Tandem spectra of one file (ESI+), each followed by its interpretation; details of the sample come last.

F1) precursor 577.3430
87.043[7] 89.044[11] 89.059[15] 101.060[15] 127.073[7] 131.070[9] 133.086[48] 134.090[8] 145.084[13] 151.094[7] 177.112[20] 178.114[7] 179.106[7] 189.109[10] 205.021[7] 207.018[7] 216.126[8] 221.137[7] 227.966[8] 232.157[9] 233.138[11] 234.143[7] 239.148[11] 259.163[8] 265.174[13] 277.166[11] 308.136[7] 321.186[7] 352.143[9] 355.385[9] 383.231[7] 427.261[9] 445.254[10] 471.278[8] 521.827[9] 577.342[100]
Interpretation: By mass alone: 89.059 C4H9O2+, 87.043 C4H7O2+. Commonly read as 89.059 (polyethylene glycol unit), though other structures fit. No formula scored well. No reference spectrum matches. Retention 170 s.

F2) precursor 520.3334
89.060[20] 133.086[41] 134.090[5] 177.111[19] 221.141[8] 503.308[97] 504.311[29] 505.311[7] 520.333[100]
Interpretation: Likely undecaethylene glycol, OCCOCCOCCOCCOCCOCCOCCOCCOCCOCCOCCO (C22H46O12, [M+NH4]+). Likely class: Organooxygen compounds. (p = 0.85). Retention 171 s.
Fragment ions: 89.060 = C4H9O2+ from *CCOCCO; 133.086 = C6H13O3+ from *CCOCCOCCO; 177.111 = C8H17O4+ from *CCOCCOCCOCCO; 503.308 = C22H47O12+ (loss of NH3); 520.333 = C22H50NO12+ precursor
Structure candidates for C22H46O12 [M+NH4]+, most likely first: undecaethylene glycol, OCCOCCOCCOCCOCCOCCOCCOCCOCCOCCOCCO, p=0.85; other, p=0.15

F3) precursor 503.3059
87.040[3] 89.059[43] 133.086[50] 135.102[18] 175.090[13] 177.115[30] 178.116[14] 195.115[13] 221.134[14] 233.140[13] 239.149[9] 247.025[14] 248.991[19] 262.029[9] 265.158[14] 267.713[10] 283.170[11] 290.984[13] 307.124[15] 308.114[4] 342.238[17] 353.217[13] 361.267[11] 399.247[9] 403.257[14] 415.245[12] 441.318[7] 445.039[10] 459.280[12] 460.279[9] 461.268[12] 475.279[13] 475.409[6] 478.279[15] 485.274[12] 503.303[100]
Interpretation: Likely undecaethylene glycol, OCCOCCOCCOCCOCCOCCOCCOCCOCCOCCOCCO (C22H46O12, [M+H]+). Retention 173 s.

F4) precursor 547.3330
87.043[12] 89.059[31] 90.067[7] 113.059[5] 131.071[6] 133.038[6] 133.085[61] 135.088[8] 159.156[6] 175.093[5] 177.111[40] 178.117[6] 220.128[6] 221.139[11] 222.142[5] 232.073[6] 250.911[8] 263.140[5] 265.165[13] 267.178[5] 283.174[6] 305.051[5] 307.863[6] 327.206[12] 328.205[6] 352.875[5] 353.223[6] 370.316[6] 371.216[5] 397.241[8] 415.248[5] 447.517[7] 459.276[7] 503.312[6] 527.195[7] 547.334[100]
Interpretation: Likely dodecaethylene glycol, OCCOCCOCCOCCOCCOCCOCCOCCOCCOCCOCCOCCO (C24H50O13, [M+H]+). Likely class: Organooxygen compounds. (p = 0.80). Retention 177 s.
Fragment ions: 87.043 = C4H7O2+; 89.059 = C4H9O2+ from *CCOCCO; 113.059 = C6H9O2+; 131.071 = C6H11O3+; 133.085 = C6H13O3+ from *CCOCCOCCO; 177.111 = C8H17O4+ from *CCOCCOCCOCCO; 221.139 = C10H21O5+ from *CCOCCOCCOCCOCCO; 265.165 = C12H25O6+ from *CCOCCOCCOCCOCCOCCO; 267.178 = C12H27O6+ from *CCOCCOCCOCCOCCOCCO; 283.174 = C12H27O7+ from *OCCOCCOCCOCCOCCOCCO; 397.241 = C18H37O9+ from *CCOCCOCCOCCOCCOCCOCCOCCOCCO; 459.276 = C20H43O11+ from *OCCOCCOCCOCCOCCOCCOCCOCCOCCOCCO; 547.334 = C24H51O13+ precursor
Structure candidates for C24H50O13 [M+H]+, most likely first: dodecaethylene glycol, OCCOCCOCCOCCOCCOCCOCCOCCOCCOCCOCCOCCO, p=0.80; other, p=0.20

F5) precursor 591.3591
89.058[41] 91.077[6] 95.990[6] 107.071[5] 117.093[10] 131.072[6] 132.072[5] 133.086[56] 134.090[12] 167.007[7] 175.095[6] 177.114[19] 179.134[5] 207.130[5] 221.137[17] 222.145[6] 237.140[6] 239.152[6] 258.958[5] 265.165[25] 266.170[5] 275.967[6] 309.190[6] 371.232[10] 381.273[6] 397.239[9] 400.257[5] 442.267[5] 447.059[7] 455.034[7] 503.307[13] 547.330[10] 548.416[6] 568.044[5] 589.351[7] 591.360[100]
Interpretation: Likely HO-PEG13-OH, OCCOCCOCCOCCOCCOCCOCCOCCOCCOCCOCCOCCOCCO (C26H54O14, [M+H]+). Likely class: Organooxygen compounds. (p = 0.85). Retention 181 s.
Fragment ions: 89.058 = C4H9O2+ from *CCOCCO; 107.071 = C4H11O3+ from *OCCOCCO; 133.086 = C6H13O3+ from *CCOCCOCCO; 175.095 = C8H15O4+; 221.137 = C10H21O5+ from *CCOCCOCCOCCOCCO; 265.165 = C12H25O6+ from *CCOCCOCCOCCOCCOCCO; 309.190 = C14H29O7+ from *CCOCCOCCOCCOCCOCCOCCO; 503.307 = C22H47O12+ from *OCCOCCOCCOCCOCCOCCOCCOCCOCCOCCOCCO; 547.330 = C24H51O13+ (loss of C2H4O); 591.360 = C26H55O14+ precursor
Structure candidates for C26H54O14 [M+H]+, most likely first: HO-PEG13-OH, OCCOCCOCCOCCOCCOCCOCCOCCOCCOCCOCCOCCOCCO, p=0.85; other, p=0.15

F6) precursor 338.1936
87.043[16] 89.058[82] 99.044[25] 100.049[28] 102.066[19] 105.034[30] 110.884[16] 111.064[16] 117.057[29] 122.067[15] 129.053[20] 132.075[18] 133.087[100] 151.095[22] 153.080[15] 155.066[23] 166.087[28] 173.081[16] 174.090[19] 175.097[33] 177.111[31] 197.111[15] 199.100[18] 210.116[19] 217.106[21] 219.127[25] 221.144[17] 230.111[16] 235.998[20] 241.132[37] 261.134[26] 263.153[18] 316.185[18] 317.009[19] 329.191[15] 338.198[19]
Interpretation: By mass alone: 89.058 C4H9O2+, 87.043 C4H7O2+. Commonly read as 89.058 (polyethylene glycol unit), though other structures fit. No formula scored well. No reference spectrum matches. Retention 181 s.

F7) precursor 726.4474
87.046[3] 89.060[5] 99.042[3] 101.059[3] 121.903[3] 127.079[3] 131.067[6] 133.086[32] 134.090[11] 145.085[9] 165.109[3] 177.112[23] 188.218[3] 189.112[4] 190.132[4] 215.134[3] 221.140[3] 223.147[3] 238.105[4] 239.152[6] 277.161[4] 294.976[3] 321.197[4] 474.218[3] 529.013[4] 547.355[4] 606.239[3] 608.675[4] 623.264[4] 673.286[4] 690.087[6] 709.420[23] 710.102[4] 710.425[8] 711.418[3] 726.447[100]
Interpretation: Losses from the precursor: NH3 to 709.420. By mass alone: 89.060 C4H9O2+. No formula scored well. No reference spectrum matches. Retention 181 s.

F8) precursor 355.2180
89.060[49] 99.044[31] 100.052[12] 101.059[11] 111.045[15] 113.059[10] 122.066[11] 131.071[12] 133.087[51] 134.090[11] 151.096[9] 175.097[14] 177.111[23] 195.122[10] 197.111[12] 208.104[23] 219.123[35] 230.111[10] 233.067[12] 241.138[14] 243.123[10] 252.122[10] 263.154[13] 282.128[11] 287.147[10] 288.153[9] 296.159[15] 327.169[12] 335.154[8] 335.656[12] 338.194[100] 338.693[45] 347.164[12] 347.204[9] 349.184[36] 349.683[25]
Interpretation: By mass alone: 89.060 C4H9O2+. Commonly read as 89.060 (polyethylene glycol unit), though other structures fit. Ranked ion formulas (unconfirmed): C13H31N4O7+ (64% of fragment height). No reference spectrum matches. Retention 184 s.

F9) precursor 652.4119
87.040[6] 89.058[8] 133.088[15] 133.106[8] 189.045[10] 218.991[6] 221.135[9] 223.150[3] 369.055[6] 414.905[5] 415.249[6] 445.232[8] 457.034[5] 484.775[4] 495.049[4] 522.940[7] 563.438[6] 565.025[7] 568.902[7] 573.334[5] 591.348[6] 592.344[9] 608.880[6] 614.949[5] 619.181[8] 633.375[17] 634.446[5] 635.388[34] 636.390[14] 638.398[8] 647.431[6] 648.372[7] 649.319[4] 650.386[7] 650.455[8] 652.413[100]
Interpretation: Ion formula C28H62NO15+; adduct and structure open. This scan alone may not settle the call. Retention 187 s.

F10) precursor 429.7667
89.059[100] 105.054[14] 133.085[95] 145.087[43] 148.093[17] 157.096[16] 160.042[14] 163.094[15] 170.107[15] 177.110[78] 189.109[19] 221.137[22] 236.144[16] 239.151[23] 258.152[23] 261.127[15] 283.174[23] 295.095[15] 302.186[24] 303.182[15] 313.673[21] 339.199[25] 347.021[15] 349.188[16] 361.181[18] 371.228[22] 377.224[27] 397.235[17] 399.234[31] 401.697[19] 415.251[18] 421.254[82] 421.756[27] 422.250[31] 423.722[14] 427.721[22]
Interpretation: By mass alone: 105.054 C4H9O3+, 89.059 C4H9O2+. Commonly read as 89.059 (polyethylene glycol unit), though other structures fit. No formula scored well. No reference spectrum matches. Retention 193 s.

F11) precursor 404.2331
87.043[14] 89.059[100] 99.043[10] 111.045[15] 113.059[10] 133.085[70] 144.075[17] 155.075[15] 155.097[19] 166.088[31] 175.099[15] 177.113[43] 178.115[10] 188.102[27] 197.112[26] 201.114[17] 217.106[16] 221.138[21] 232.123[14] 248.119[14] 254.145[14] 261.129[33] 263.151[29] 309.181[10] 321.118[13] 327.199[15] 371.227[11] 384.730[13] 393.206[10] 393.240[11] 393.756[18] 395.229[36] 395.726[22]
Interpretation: By mass alone: 144.075 C5H10N3O2+, 89.059 C4H9O2+, 87.043 C4H7O2+. Commonly read as 89.059 (polyethylene glycol unit), though other structures fit. No formula scored well. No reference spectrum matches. Retention 196 s.

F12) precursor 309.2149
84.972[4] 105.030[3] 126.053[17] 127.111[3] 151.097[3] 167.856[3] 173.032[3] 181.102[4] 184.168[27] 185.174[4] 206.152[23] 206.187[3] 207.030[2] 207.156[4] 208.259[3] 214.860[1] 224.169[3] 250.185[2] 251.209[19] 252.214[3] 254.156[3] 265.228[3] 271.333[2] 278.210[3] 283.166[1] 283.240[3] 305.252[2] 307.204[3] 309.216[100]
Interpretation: Tentatively carboxymethyl-dimethyl-[3-(octanoylamino)propyl]azanium, CCCCCCCC(=O)NCCC[N+](C)(C)CC(=O)[O-] (C15H30N2O3, [M+Na]+). Likely class: Carboxylic acids and derivatives. (p = 0.67). Retention 201 s.
Fragment ions: 126.053 = C4H9NNaO2+ (loss of C11H21NO); 127.111 = C8H15O+ (loss of C7H15N2NaO2); 184.168 = C11H22NO+ (loss of C4H8NNaO2); 206.187 = C12H25NNa+ (loss of C3H5NO3); 309.216 = C15H30N2NaO3+ precursor
Structure candidates for C15H30N2O3 [M+Na]+, most likely first: carboxymethyl-dimethyl-[3-(octanoylamino)propyl]azanium, CCCCCCCC(=O)NCCC[N+](C)(C)CC(=O)[O-], p=0.67; other, p=0.33

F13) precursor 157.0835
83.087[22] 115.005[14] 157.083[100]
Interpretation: Best ion formula, uncertain: C6H14NaO3+. This ion alone may not settle the call. Retention 222 s.

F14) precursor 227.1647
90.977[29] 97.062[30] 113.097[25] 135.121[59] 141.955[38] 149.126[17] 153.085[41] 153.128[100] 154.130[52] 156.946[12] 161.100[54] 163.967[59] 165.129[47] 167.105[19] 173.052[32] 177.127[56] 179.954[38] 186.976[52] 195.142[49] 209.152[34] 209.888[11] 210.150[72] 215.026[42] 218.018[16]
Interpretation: Tentatively Methyl dihydrojasmonate, CCCCCC1C(=O)CCC1CC(=O)OC or a related isomer (C13H22O3, [M+H]+). Some main peaks are unassigned, so the spectrum may be mixed. Retention 232 s.

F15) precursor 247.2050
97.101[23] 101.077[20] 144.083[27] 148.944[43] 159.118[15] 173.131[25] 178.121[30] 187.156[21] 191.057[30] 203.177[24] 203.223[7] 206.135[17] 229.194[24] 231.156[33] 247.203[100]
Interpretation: Losses from the precursor: H2O to 229.194. By mass alone: 97.101 C7H13+. No formula scored well. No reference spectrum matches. Retention 233 s.

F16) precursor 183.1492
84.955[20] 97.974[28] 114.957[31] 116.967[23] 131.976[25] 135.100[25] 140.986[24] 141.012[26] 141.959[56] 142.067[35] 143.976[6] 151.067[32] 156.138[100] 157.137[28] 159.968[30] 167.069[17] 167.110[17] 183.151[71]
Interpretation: Losses from the precursor: HCN to 156.138. No formula scored well. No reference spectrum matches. Retention 234 s.

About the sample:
Species named by the depositors: Homo sapiens
MS platform: maXis
Material: personal beauty product
Method: UPLC-Q-TOF maXis positive mode
Title: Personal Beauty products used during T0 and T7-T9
